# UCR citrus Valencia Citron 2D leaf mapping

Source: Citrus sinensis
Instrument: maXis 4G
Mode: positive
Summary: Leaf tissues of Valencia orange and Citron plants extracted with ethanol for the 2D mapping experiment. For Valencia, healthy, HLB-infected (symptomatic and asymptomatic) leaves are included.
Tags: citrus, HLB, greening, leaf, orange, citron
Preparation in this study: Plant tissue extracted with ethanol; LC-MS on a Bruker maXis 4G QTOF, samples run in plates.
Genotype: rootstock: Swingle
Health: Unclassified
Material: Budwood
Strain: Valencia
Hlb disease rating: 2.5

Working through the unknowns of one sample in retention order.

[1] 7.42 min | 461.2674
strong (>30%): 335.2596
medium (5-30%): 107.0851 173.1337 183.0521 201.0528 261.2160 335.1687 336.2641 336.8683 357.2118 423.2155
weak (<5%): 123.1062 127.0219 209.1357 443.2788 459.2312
Ion C23H42O7P+, likely [M+H]+ of C23H41O7P; structure open.
Peaks: 107.0851 C8H11+ | 173.1337 C13H17+ | 201.0528 C5H14O6P+ | 335.2596 C21H35O3+
Ranked candidates for C23H41O7P [M+H]+: CCC=CCC=CCC=CCCCCCCCC(=O)OCC(O)COP(=O)(O)OCC 30% | CCCCCC=CCC=CCC=CCCCCC(=O)OCC(O)COP(=O)(O)OCC 28% | something else 42%

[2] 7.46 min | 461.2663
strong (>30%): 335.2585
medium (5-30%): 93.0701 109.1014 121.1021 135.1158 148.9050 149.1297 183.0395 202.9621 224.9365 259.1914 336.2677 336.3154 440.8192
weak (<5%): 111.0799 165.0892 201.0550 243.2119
Ion C23H42O7P+, likely [M+H]+ of C23H41O7P; structure open. Likely class: Glycerophospholipids.
Peaks: 93.0701 C7H9+ | 109.1014 C8H13+ | 111.0799 C7H11O+ | 121.1021 C9H13+ | 201.0550 C12H9O3+ | 243.2119 C18H27+ | 259.1914 C14H27O4+ | 335.2585 C21H35O3+ | 336.2677 C21H36O3+•
Ranked candidates for C23H41O7P [M+H]+: CCC=CCC=CCC=CCCCCCCCC(=O)OCC(O)COP(=O)(O)OCC 29% | CCCCCC=CCC=CCC=CCCCCC(=O)OCC(O)COP(=O)(O)OCC 24% | something else 47%

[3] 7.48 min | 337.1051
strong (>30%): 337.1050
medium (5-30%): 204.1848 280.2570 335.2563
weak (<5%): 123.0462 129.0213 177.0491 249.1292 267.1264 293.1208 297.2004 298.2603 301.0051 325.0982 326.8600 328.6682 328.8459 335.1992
Tentative composition C18H18NaO5+. This ion alone may not settle the call.

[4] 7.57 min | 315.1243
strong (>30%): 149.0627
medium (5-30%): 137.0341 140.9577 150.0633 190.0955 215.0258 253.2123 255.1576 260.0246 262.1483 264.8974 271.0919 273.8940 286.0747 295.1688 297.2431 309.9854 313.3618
Tentative composition C18H19O5+. This scan alone may not settle the call. Some main peaks are unassigned, so the spectrum may be mixed.

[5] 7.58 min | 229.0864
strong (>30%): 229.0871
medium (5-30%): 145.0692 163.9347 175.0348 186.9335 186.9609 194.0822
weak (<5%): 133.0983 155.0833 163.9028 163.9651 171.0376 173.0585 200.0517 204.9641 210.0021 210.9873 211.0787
Tentative composition C14H13O3+.

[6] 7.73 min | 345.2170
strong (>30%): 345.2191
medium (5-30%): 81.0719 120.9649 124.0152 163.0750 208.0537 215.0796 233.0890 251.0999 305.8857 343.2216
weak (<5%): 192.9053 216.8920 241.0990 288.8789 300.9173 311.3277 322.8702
Composition C16H35NaO4P+; not identified further. This scan alone may not settle the call.

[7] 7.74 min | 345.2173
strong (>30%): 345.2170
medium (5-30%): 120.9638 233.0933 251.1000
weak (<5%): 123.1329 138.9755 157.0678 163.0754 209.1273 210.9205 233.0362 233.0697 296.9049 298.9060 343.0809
Composition C16H35NaO4P+; not identified further. This scan alone may not settle the call.

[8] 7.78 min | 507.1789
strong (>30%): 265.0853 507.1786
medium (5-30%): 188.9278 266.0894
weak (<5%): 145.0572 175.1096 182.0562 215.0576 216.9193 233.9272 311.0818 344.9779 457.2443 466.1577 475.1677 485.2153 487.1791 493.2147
Tentative composition C30H28NaO6+. This scan alone may not settle the call.

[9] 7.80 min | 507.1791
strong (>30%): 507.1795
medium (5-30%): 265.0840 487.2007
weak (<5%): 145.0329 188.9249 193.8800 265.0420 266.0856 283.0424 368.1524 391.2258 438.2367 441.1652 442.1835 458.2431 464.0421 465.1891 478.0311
Tentative composition C30H28NaO6+. This scan alone may not settle the call.

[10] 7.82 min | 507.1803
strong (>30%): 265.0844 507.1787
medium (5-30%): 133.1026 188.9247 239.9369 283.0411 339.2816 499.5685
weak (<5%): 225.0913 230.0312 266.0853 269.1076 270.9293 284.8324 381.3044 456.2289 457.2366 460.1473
Tentative composition C30H28NaO6+. This scan alone may not settle the call.

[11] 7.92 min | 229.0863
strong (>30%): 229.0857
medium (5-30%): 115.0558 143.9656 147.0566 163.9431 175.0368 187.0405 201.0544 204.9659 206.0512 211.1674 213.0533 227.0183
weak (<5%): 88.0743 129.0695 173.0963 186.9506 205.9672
Tentative composition C14H13O3+.

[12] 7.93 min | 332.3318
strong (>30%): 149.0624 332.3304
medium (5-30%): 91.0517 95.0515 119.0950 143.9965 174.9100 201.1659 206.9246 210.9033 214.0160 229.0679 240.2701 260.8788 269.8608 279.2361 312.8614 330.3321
Tentative composition C23H42N+.

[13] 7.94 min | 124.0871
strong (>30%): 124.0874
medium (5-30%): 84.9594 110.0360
Tentative composition C6H10N3+. This scan alone may not settle the call.

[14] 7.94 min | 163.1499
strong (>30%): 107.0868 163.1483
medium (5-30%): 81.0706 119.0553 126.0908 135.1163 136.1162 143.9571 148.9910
Precursor loses C4H8 to 107.0868. Low-mass fragments fit 81.0706 C6H9+. Formula: undetermined. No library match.

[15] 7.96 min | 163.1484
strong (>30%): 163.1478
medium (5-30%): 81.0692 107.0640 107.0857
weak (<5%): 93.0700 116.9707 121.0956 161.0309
Composition C12H19+; not identified further. This scan alone may not settle the call.
Peaks: 81.0692 C6H9+ (C6H10 lost) | 93.0700 C7H9+ (C5H10 lost) | 107.0857 C8H11+ (C4H8 lost) | 163.1478 C12H19+ (precursor)

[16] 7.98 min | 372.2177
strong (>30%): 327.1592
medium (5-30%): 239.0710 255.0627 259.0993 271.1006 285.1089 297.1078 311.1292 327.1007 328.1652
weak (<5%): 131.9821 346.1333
Tentative composition C22H30NO4+. This scan alone may not settle the call.
Peaks: 327.1592 C20H23O4+ (C2H7N lost)

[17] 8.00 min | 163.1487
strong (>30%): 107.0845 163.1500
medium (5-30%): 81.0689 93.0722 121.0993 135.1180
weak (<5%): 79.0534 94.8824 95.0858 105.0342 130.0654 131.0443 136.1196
Precursor loses C2H4 to 135.1180, C5H8 to 95.0858. Low-mass fragments fit 95.0858 C7H11+. Formula: undetermined. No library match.

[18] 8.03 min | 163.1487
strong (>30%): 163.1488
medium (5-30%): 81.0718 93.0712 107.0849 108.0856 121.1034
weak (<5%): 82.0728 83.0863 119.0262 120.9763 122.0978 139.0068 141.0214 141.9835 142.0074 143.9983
Composition C12H19+; not identified further. This scan alone may not settle the call.

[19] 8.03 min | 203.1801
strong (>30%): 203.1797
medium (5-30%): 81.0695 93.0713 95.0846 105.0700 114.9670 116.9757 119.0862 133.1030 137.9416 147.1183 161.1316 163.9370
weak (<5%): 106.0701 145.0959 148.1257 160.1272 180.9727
Composition C15H23+; not identified further.

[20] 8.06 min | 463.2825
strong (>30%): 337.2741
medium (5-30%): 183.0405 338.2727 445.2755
Ion C23H44O7P+, likely [M+H]+ of C23H43O7P; structure open. This scan alone may not settle the call.
Peaks: 337.2741 C21H37O3+
Ranked candidates for C23H43O7P [M+H]+: CCCCCC=CCC=CCCCCCCCC(=O)OCC(O)COP(=O)(O)OCC 24% | something else 76%

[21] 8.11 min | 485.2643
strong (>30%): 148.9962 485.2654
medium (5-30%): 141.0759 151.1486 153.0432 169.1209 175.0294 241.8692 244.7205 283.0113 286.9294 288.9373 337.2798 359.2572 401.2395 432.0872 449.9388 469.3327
Tentative composition C23H43NaO7P+. This scan alone may not settle the call.

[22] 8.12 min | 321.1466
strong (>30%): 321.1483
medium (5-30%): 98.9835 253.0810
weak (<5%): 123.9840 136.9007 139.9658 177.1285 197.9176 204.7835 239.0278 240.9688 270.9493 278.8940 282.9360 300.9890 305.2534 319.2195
Composition C19H22NaO3+; not identified further. This ion alone may not settle the call.

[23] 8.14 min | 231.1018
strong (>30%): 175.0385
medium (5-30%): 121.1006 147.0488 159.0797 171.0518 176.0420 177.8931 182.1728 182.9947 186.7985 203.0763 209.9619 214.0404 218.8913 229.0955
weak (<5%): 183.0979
Ion C14H15O3+, likely [M+H]+ of C14H14O3; structure open. Likely class: Coumarins and derivatives.
Peaks: 175.0385 C10H7O3+ (C4H8 lost)
Ranked candidates for C14H14O3 [M+H]+: Demethylsuberosin, CC(C)=CCc1cc2ccc(=O)oc2cc1O 19% | Norpterphyllin III, CC1(C)CCc2c(c3ccccc3oc2=O)O1 12% | 2,2-dimethyl-3,4-dihydropyrano[3,2-c]isochromen-6-one, CC1(C)CCc2oc(=O)c3ccccc3c2O1 8% | something else 61%

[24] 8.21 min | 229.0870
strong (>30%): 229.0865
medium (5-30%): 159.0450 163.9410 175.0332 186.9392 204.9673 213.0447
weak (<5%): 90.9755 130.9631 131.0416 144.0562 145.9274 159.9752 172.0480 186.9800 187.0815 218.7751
Tentative composition C14H13O3+. This scan alone may not settle the call.

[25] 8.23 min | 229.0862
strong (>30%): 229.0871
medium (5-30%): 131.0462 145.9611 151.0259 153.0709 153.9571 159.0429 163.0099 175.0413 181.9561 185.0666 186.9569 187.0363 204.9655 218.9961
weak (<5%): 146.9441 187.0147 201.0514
Composition C14H13O3+; not identified further. This scan alone may not settle the call.
